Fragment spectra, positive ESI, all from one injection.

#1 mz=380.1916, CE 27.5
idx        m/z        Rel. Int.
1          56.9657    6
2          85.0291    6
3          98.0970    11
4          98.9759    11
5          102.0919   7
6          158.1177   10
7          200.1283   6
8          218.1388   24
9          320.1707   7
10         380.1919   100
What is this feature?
Mass differences fit C2H4O2 to 320.1707, C6H10O5 to 218.1388, C6H12O6 to 200.1283. Small ions: 158.1177 C8H16NO2+, 102.0919 C5H12NO+, 98.0970 C6H12N+. No confident formula. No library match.

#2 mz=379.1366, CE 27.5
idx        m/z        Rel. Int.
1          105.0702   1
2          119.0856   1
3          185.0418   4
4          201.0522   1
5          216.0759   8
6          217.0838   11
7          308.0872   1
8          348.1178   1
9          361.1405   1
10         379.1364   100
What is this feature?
Mass differences fit C6H10O5 to 217.0838. Tentatively Acantrifoside E, CC=Cc1cc(OC)c(OC2OC(CO)C(O)C(O)C2O)c(OC)c1 or a related isomer (C17H24O8, [M+Na]+).

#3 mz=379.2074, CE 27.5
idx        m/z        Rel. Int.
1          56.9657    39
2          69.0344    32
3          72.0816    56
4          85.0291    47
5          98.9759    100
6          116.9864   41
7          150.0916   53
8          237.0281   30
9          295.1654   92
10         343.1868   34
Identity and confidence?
Mass differences fit 2 H2O to 343.1868. Small ions: 150.0916 C9H12NO+. No confident formula. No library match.

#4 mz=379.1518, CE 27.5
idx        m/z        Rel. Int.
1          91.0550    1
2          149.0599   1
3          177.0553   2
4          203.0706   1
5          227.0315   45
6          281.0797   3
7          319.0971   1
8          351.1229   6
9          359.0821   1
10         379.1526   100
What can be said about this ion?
Best ion formula, uncertain: C21H24NaO5+.

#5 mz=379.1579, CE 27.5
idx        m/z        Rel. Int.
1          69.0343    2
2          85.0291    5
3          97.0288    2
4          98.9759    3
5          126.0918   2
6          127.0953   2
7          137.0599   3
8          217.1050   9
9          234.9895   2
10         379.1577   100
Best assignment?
Mass differences fit C6H10O5 to 217.1050. Small ions: 137.0599 C8H9O2+, 126.0918 C7H12NO+, 97.0288 C5H5O2+. No confident formula. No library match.

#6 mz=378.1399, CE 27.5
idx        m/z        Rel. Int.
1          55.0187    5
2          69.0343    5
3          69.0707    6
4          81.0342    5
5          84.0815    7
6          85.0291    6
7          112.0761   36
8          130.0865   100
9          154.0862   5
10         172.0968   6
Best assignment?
C15H24NO10+; most likely C15H23NO10 as [M+H]+. No structure assigned.

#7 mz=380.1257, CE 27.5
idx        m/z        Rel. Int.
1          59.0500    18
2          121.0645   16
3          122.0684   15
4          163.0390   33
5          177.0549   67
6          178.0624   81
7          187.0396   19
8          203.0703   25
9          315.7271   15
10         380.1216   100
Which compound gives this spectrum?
Small ions: 121.0645 C8H9O+. No confident formula. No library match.

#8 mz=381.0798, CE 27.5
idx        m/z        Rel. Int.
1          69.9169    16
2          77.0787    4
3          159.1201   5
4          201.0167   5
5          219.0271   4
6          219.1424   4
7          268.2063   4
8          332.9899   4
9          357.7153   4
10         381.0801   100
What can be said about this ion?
Mass differences fit C6H10O5 to 219.0271, C6H12O6 to 201.0167. No confident formula. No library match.

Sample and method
Source given for the study: Amorpha fruticosa
Acquired on: Q Exactive
Title: Reference metabolome of Amorpha fruticosa, several tissues, redundant spectra removed
